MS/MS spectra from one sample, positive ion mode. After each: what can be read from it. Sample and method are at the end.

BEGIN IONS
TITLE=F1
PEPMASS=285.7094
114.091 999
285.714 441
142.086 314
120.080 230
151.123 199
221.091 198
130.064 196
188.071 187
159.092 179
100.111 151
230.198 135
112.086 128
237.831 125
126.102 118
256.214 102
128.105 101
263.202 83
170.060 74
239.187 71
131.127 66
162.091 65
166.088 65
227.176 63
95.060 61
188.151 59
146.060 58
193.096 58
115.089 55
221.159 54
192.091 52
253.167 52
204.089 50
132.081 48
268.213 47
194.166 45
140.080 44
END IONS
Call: No confident formula. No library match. Elutes at 4.6 min.

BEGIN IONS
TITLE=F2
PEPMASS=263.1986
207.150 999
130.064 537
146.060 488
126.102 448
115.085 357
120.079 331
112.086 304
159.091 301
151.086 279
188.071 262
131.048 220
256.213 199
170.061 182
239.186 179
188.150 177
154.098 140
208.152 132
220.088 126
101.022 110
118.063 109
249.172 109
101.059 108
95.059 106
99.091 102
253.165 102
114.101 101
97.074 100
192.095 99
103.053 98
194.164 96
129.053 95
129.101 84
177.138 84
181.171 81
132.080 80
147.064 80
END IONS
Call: Low-mass fragments fit 99.091 C5H11N2+. No confident formula. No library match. Elutes at 4.6 min.

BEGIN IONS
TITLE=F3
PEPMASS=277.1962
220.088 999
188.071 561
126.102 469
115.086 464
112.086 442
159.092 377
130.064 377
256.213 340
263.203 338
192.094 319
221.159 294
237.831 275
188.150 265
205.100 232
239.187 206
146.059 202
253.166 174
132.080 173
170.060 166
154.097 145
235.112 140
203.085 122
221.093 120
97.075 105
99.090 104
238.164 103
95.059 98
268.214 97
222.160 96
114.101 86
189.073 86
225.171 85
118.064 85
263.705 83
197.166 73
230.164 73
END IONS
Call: Low-mass fragments fit 115.086 C5H11N2O+, 99.090 C5H11N2+. No confident formula. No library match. Elutes at 4.6 min.

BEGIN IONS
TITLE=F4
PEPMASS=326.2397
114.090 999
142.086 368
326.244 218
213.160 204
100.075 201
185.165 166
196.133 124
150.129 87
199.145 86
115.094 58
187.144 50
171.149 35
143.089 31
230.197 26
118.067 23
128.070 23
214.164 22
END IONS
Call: Formula candidates: C17H32N3O3+ 0.11. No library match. Elutes at 4.7 min.

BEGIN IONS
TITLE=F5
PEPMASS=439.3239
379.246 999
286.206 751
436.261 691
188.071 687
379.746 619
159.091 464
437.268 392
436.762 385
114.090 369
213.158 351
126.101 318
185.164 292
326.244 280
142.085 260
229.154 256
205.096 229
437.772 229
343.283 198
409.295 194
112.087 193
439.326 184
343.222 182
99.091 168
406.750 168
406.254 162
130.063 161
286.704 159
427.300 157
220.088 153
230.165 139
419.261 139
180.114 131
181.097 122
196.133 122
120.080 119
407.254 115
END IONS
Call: Low-mass fragments fit 99.091 C5H11N2+. No confident formula. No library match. Elutes at 4.8 min.

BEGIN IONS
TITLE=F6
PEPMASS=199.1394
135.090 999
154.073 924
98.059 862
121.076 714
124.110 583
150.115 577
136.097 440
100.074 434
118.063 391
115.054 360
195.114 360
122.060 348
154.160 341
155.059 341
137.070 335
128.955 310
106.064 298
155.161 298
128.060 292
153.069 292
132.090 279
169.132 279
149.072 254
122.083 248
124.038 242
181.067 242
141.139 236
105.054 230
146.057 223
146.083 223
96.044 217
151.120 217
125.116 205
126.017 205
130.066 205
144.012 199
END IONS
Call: Low-mass fragments fit 154.160 C10H20N+. No confident formula. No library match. Elutes at 4.8 min.

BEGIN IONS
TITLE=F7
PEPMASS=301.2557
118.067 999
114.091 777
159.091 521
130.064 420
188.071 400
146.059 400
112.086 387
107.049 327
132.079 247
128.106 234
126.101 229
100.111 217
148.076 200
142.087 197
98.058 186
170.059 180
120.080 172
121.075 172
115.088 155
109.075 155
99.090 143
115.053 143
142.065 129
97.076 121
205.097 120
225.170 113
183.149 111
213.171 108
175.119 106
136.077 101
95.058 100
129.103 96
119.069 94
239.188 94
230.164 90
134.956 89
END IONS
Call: Low-mass fragments fit 100.111 C6H14N+, 99.090 C5H11N2+, 97.076 C5H9N2+. No confident formula. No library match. Elutes at 4.8 min.

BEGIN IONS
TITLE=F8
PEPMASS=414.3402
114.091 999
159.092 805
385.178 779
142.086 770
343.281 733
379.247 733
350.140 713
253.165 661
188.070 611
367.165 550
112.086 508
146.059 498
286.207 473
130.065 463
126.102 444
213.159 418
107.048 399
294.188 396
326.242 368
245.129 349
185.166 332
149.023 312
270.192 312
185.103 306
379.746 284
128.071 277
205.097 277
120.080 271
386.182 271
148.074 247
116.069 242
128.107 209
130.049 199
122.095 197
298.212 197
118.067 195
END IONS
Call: Low-mass fragments fit 128.071 C6H10NO2+, 116.069 C5H10NO2+. No confident formula. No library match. Elutes at 4.8 min.

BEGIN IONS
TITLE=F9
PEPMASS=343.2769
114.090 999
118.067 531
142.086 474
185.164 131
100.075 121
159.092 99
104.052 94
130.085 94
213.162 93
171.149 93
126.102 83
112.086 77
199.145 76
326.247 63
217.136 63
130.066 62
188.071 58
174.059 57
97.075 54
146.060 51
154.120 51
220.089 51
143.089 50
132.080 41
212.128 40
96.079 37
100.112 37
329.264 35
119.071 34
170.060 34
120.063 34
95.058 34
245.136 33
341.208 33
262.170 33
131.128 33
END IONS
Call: Ion formula probably C16H35N6O2+. A better scan would help confirm this. Confidence 0.54. Elutes at 4.8 min.
Peak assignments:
97.075 C5H9N2+
100.075 C5H10NO+
112.086 C5H10N3+
114.090 C6H12NO+
126.102 C6H12N3+
130.066 C9H8N+
130.085 C6H12NO2+
132.080 C9H10N+
142.086 C7H12NO2+
146.060 C9H8NO+
159.092 C10H11N2+
171.149 C9H19N2O+
185.164 C10H21N2O+
188.071 C11H10NO2+
199.145 C10H19N2O2+

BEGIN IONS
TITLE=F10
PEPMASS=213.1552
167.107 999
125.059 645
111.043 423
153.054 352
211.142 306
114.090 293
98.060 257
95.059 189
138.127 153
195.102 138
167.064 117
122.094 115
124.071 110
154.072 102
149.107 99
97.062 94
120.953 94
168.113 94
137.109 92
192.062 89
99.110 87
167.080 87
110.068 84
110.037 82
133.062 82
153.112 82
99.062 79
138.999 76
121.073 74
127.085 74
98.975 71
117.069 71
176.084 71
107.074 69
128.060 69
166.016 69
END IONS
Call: Mass differences fit C3H9NO2 to 122.094. No confident formula. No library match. Elutes at 4.9 min.

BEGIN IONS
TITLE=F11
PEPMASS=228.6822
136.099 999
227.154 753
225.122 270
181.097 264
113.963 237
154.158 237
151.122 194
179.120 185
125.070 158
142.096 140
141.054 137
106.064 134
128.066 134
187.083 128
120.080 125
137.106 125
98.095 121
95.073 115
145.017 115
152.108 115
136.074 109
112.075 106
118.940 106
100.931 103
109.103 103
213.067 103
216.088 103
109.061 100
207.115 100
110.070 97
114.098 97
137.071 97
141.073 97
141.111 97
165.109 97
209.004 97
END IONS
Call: No confident formula. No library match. Elutes at 5.0 min.

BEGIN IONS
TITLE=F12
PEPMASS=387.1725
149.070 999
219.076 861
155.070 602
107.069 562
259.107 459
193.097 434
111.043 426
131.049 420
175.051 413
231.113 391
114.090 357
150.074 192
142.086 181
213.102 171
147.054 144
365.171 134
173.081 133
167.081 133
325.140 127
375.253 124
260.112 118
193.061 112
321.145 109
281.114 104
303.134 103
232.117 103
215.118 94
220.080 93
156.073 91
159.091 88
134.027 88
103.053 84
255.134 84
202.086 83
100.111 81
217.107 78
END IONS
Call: Tentatively Cc1ccc(NC(=O)OCCOCCO)cc1NC(=O)OCCOCCO (C17H26N2O8, [M+H]+). Likely class: Benzene and substituted derivatives. Confidence 0.56. Elutes at 5.1 min.
Chance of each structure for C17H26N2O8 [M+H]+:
56% Cc1ccc(NC(=O)OCCOCCO)cc1NC(=O)OCCOCCO
5% Cc1c(NC(=O)OCCOCCO)cccc1NC(=O)OCCOCCO
39% not listed
Peak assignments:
100.111 C6H14N+
103.053 C8H7+
107.069 C4H11O3+
111.043 C6H7O2+
114.090 C6H12NO+
131.049 C9H7O+
142.086 C7H12NO2+
147.054 C8H7N2O+
149.070 C8H9N2O+
155.070 C8H11O3+
159.091 C10H11N2+
167.081 C8H11N2O2+
173.081 C8H13O4+
175.051 C9H7N2O2+
193.061 C9H9N2O3+
193.097 C10H13N2O2+
202.086 C12H12NO2+
217.107 C10H17O5+
255.134 C12H19N2O4+
259.107 C14H15N2O3+
281.114 C13H17N2O5+
303.134 C16H19N2O4+ (CH8O4 lost)
321.145 C16H21N2O5+ (CH6O3 lost)
325.140 C15H21N2O6+ (C2H6O2 lost)

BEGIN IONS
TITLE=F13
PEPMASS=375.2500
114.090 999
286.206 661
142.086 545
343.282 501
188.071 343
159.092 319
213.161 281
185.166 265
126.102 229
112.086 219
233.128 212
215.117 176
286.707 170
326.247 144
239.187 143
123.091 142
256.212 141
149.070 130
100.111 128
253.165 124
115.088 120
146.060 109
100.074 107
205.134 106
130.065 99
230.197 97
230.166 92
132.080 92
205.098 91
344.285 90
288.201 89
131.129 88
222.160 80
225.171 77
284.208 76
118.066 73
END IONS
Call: Low-mass fragments fit 132.080 C9H10N+, 131.129 C5H15N4+, 115.088 C5H11N2O+, 100.111 C6H14N+. No confident formula. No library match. Elutes at 5.1 min.

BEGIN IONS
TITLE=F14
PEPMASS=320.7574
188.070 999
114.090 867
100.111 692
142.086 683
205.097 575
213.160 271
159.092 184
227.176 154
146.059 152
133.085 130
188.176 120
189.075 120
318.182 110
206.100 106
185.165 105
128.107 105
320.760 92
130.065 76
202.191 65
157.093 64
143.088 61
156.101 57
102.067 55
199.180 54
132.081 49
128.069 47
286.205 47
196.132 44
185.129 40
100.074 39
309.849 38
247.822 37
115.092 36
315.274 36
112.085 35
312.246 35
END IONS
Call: Low-mass fragments fit 100.111 C6H14N+. No confident formula. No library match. Elutes at 5.1 min.

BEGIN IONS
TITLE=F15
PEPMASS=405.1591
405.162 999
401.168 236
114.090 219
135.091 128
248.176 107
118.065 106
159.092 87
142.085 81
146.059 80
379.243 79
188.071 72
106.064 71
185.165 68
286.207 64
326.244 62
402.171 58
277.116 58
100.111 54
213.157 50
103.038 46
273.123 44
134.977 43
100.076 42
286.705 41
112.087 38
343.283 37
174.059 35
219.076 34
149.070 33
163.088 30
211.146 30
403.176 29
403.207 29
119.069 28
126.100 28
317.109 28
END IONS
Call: Likely formula C18H26N2O7 ([M+Na]+, ion C18H26N2NaO7+). Another ion of the same compound would help confirm this. Confidence 0.85. Elutes at 5.1 min.
Peak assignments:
100.076 C5H10NO+
100.111 C6H14N+
103.038 C4H7O3+
106.064 C7H8N+
114.090 C6H12NO+
118.065 C8H8N+
135.091 C8H11N2+
142.085 C7H12NO2+
146.059 C9H8NO+
149.070 C8H9N2O+
159.092 C10H11N2+
185.165 C10H21N2O+
188.071 C11H10NO2+
273.123 C15H17N2O3+
405.162 C18H26N2NaO7+ (precursor)

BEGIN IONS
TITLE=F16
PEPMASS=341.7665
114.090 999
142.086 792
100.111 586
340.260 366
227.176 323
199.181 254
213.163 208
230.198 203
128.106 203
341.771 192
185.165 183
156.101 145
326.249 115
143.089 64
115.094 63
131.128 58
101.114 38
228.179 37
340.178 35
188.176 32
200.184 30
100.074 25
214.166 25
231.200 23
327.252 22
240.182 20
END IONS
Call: Low-mass fragments fit 131.128 C5H15N4+, 100.111 C6H14N+. No confident formula. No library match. Elutes at 5.2 min.

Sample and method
Organism: Photorhabdus or Xenorhabdus
Acquired on: impact
Preparation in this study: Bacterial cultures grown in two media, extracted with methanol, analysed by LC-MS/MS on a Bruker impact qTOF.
Extract: methanol
Material: bacterial culture extract
Method: Bruker impact qTOF LC-MS/MS
Title: PhotoXeno Thai screen
Repository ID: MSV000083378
